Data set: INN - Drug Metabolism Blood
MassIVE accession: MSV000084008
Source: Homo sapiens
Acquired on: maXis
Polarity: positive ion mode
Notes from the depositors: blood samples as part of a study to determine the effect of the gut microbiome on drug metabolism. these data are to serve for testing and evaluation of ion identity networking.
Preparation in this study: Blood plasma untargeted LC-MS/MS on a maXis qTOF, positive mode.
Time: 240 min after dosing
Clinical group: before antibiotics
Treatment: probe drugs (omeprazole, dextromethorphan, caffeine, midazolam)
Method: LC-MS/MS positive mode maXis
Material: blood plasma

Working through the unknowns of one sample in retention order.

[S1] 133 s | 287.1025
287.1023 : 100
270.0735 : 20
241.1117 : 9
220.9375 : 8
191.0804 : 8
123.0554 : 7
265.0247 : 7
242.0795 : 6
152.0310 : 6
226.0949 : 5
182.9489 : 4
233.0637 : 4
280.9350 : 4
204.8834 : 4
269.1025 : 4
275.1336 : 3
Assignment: Tentatively Phenylacetylglutamine, NC(=O)CCC(NC(=O)Cc1ccccc1)C(=O)O or a related isomer (C13H16N2O4, [M+Na]+).
Annotated peaks: 287.1023 C13H16N2NaO4+ (precursor) | 270.0735 C13H13NNaO4+ (loss of NH3) | 242.0795 C12H13NNaO3+ (loss of CH3NO) | 152.0310 C5H7NNaO3+ | 123.0554 C6H7N2O+
Ranked candidates for C13H16N2O4 [M+Na]+: Phenylacetylglutamine, NC(=O)CCC(NC(=O)Cc1ccccc1)C(=O)O 0.39 | none of these 0.61

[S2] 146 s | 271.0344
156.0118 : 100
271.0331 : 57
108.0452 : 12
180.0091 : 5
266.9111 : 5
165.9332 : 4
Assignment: [M+H]+ of C9H10N4O2S2; best candidate, uncertain: sulfamethizole, Cc1nnc(NS(=O)(=O)c2ccc(N)cc2)s1. A better scan would help confirm this.
Annotated peaks: 271.0331 C9H11N4O2S2+ (precursor) | 156.0118 C6H6NO2S+ | 108.0452 C6H6NO+
Ranked candidates for C9H10N4O2S2 [M+H]+: sulfamethizole, Cc1nnc(NS(=O)(=O)c2ccc(N)cc2)s1 0.58 | none of these 0.42

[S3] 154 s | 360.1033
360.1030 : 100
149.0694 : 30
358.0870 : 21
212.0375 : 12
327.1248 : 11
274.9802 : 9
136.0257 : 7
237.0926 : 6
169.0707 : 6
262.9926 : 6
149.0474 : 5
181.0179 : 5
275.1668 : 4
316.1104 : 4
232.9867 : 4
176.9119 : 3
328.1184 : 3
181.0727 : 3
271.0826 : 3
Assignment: [M+H]+ of C17H17N3O4S; best candidate, uncertain: Omeprazole sulfide 5-carboxylic acid, COc1ccc2nc(SCc3ncc(C(=O)O)c(OC)c3C)[nH]c2c1. Class: Benzimidazoles. A better scan would help confirm this.
Annotated peaks: 360.1030 C17H18N3O4S+ (precursor) | 316.1104 C16H18N3O2S+ (loss of CO2) | 212.0375 C9H10NO3S+ | 149.0694 C8H9N2O+
Ranked candidates for C17H17N3O4S [M+H]+: Omeprazole sulfide 5-carboxylic acid, COc1ccc2nc(SCc3ncc(C(=O)O)c(OC)c3C)[nH]c2c1 0.60 | COC(=O)c1cnc(CSc2nc3ccc(OC)cc3[nH]2)cc1OC (in silico) 0.05 | none of these 0.35

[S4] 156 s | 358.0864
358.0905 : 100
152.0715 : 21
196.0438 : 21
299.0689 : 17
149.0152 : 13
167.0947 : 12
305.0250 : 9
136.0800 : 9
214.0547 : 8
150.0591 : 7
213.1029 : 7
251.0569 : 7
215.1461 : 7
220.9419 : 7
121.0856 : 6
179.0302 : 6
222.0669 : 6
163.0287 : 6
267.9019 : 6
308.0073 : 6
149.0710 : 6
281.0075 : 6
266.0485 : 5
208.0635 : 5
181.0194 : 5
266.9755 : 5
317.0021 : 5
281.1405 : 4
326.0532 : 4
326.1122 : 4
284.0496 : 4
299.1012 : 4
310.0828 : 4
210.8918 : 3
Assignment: Mass differences fit CH4S to 310.0828. Fragments with one fitting formula: 121.0856 C5H13O3+.

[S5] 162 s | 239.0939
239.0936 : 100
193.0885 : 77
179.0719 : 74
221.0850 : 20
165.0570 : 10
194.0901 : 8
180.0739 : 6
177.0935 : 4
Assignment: The ion is C12H15O5+. A better scan would help confirm this.

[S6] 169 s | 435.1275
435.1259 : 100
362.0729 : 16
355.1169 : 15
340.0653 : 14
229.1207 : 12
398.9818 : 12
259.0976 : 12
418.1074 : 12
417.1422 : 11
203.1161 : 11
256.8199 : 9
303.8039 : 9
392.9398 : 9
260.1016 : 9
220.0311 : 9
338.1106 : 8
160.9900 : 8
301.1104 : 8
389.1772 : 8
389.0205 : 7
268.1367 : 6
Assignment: Ion formula probably C19H24NaO10+. A better scan would help confirm this.

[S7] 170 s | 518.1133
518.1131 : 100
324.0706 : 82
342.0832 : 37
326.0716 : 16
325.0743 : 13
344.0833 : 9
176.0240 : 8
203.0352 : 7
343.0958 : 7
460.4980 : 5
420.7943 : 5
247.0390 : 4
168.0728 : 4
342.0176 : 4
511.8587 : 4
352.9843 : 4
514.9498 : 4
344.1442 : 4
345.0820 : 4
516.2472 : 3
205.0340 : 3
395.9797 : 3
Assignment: Tentatively 1-hydroxymidazolam beta-glucuronide, O=C(O)C1OC(OCc2ncc3n2-c2ccc(Cl)cc2C(c2ccccc2F)=NC3)C(O)C(O)C1O or a related isomer (C24H21ClFN3O7, [M+H]+).
Annotated peaks: 518.1131 C24H22ClFN3O7+ (precursor) | 205.0340 C7H9O7+
Ranked candidates for C24H21ClFN3O7 [M+H]+: 1-hydroxymidazolam beta-glucuronide, O=C(O)C1OC(OCc2ncc3n2-c2ccc(Cl)cc2C(c2ccccc2F)=NC3)C(O)C(O)C1O 0.63 | 4-hydroxymidazolam beta-glucuronide, Cc1ncc2n1-c1ccc(Cl)cc1C(c1ccccc1F)=NC2OC1OC(C(=O)O)C(O)C(O)C1O 0.05 | none of these 0.32

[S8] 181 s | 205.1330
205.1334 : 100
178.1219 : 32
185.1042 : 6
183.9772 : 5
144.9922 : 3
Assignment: The ion is C10H18N2NaO+. A better scan would help confirm this.
Annotated peaks: 205.1334 C10H18N2NaO+ (precursor) | 178.1219 C9H17NNaO+ (loss of HCN)

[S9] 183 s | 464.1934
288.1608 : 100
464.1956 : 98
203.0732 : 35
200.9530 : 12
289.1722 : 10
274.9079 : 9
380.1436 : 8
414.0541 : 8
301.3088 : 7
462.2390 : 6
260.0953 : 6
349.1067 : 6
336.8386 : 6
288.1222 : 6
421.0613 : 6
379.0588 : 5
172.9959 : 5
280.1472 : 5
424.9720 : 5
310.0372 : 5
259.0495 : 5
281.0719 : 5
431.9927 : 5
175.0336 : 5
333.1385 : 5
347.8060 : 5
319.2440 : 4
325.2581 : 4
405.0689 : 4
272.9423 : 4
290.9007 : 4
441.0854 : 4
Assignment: C23H30NO9+; most likely C23H29NO9 as [M+H]+. No structure assigned. Class: Organooxygen compounds. A better scan would help confirm this.
Annotated peaks: 464.1956 C23H30NO9+ (precursor) | 349.1067 C21H17O5+ | 288.1608 C17H22NO3+ | 288.1222 C16H18NO4+ | 260.0953 C7H18NO9+
Ranked candidates for C23H29NO9 [M+H]+: COc1cc(C=CC=CC(=O)N2CCCCC2)ccc1OC1OC(C(=O)O)C(O)C(O)C1O (in silico) 0.18 | none of these 0.82

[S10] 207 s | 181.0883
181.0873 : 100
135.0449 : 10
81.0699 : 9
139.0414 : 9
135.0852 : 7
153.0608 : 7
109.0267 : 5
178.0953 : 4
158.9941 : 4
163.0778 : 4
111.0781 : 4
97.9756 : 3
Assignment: Ion formula probably C10H13O3+. A better scan would help confirm this.

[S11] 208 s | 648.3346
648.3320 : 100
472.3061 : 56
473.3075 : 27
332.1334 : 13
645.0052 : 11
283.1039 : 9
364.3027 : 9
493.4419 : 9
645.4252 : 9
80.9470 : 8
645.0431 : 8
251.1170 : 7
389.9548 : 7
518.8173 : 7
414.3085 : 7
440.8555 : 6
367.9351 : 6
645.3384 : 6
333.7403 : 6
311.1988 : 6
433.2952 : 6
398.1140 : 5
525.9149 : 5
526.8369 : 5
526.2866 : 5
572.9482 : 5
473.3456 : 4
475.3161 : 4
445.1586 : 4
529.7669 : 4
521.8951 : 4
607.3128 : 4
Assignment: Ion formula probably C32H51NNaO11+. A better scan would help confirm this.
Annotated peaks: 648.3320 C32H51NNaO11+ (precursor) | 475.3161 C30H44NaO3+ | 473.3456 C26H49O7+ | 283.1039 C10H19O9+
Ranked candidates for C32H51NO11 [M+Na]+: CC(CCC(=O)NCC(=O)O)C1CCC2C3CCC4CC(OC5OC(C(=O)O)C(O)C(O)C5O)CCC4(C)C3CC(O)C12C (in silico) 0.06 | Glycochenodeoxycholic acid 3-glucuronide, CC(CCC(=O)NCC(=O)O)C1CCC2C3C(O)CC4CC(OC5OC(C(=O)O)C(O)C(O)C5O)CCC4(C)C3CCC12C 0.04 | none of these 0.90

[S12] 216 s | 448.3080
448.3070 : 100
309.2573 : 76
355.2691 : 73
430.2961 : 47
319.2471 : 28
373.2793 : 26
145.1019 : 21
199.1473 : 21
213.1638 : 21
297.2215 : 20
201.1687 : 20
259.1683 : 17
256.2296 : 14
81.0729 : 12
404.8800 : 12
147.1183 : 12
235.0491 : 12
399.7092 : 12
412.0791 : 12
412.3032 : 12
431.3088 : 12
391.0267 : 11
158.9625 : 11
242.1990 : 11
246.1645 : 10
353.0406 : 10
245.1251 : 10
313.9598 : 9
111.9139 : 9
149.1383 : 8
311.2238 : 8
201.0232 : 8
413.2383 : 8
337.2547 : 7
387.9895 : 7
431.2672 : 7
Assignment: Ion formula probably C26H42NO5+.
Annotated peaks: 448.3070 C26H42NO5+ (precursor) | 430.2961 C26H40NO4+ (loss of H2O) | 337.2547 C24H33O+ | 319.2471 C17H35O5+ | 311.2238 C18H31O4+ | 309.2573 C23H33+ | 297.2215 C21H29O+ | 259.1683 C17H23O2+ | 256.2296 C15H30NO2+ | 213.1638 C16H21+ | 199.1473 C15H19+ | 147.1183 C11H15+ | 145.1019 C11H13+

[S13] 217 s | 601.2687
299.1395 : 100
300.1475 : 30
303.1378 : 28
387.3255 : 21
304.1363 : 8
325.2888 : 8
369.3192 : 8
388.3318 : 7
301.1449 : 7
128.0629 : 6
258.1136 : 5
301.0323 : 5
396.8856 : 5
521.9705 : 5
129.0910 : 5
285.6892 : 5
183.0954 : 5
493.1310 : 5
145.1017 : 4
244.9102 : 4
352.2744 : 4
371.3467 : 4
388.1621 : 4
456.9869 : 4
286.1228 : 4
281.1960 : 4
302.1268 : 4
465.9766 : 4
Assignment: Ion formula probably C33H37N4O7+. A better scan would help confirm this.
Annotated peaks: 303.1378 C21H19O2+ | 299.1395 C17H19N2O3+ | 286.1228 C20H16NO+ | 258.1136 C15H16NO3+ | 183.0954 C5H15N2O5+ | 145.1017 C11H13+ | 129.0910 C7H13O2+

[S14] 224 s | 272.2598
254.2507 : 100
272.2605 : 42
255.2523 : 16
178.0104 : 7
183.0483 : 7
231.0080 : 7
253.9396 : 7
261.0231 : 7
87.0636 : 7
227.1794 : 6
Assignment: Ion formula probably C16H34NO2+.
Annotated peaks: 272.2605 C16H34NO2+ (precursor) | 254.2507 C16H32NO+ (loss of H2O)
Ranked candidates for C16H33NO2 [M+H]+: 3-dehydrohexadecasphinganine, CCCCCCCCCCCCCC(=O)C(N)CO 0.20 | none of these 0.80

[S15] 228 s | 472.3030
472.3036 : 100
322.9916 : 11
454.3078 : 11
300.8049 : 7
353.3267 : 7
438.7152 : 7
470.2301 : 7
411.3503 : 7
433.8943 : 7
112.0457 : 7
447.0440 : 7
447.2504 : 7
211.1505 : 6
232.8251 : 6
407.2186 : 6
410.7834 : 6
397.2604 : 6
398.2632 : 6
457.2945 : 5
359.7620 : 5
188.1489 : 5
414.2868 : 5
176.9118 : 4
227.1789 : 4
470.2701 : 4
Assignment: The ion is C26H43NNaO5+. This ion alone may not settle the call.

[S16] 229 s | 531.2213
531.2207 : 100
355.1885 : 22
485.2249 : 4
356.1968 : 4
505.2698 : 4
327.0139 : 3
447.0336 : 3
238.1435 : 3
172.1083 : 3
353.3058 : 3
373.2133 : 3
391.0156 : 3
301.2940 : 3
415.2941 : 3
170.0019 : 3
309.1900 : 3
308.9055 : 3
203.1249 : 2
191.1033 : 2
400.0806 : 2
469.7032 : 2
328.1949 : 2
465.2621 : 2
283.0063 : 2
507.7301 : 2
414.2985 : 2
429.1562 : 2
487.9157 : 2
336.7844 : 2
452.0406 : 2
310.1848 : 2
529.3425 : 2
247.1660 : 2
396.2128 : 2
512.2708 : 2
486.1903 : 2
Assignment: Ion formula probably C26H36NaO10+.
Annotated peaks: 531.2207 C26H36NaO10+ (precursor) | 373.2133 C24H30NaO2+ | 355.1885 C20H28NaO4+ | 309.1900 C14H29O7+ | 247.1660 C14H24NaO2+ | 191.1033 C10H16NaO2+
